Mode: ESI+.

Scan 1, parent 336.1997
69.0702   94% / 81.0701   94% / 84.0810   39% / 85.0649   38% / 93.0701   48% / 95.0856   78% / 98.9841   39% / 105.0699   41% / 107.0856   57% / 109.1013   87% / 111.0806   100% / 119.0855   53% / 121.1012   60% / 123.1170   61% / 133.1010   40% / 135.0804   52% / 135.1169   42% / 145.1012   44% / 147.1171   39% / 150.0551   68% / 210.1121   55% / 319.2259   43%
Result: Low-mass fragments fit 123.1170 C9H15+, 119.0855 C9H11+, 109.1013 C8H13+, 107.0856 C8H11+, 95.0856 C7H11+, 93.0701 C7H9+, 81.0701 C6H9+, 69.0702 C5H9+. Ranked ion formulas (unconfirmed): C15H30NO7+ (87% of fragment height). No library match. Elutes at 3.0 min.

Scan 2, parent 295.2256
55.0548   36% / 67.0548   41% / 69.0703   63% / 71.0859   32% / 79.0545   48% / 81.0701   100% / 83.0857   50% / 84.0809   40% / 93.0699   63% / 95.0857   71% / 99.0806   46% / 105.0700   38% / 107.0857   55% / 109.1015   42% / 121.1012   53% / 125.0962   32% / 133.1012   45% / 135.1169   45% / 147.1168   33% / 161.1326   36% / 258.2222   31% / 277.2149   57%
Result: Mass differences fit H2O to 277.2149. Low-mass fragments fit 135.1169 C10H15+, 107.0857 C8H11+, 95.0857 C7H11+, 93.0699 C7H9+, 83.0857 C6H11+, 81.0701 C6H9+, 79.0545 C6H7+, 69.0703 C5H9+. Formula: undetermined. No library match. Elutes at 3.0 min.

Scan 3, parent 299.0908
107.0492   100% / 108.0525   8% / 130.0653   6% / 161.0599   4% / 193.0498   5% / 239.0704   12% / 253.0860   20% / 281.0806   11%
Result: Mass differences fit H2O to 281.0806, CH2O2 to 253.0860, C2H4O2 to 239.0704. Likely formula C17H14O5 ([M+H]+, ion C17H15O5+). Elutes at 3.0 min.
Chance of each structure for C17H14O5 [M+H]+: O=C1C=C(c2ccc(O)cc2O)C(Cc2ccc(O)cc2)O1 0.49; O=C(O)C=C1c2ccc(O)cc2OC1Cc1ccc(O)cc1 0.04; O=C1OC(Cc2ccc(O)cc2)C(c2ccc(O)cc2)=C1O 0.03; none of these 0.44

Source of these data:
Organism: Mus musculus
Acquired on: Q Exactive
Study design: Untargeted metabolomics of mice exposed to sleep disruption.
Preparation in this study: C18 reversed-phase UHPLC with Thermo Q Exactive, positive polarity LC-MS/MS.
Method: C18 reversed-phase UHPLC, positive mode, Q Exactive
Strain: C57BL/6N
Treatment: sleep disruption (group not specified)
Project: ONR MouseStudy
Keywords: Sleep disruption
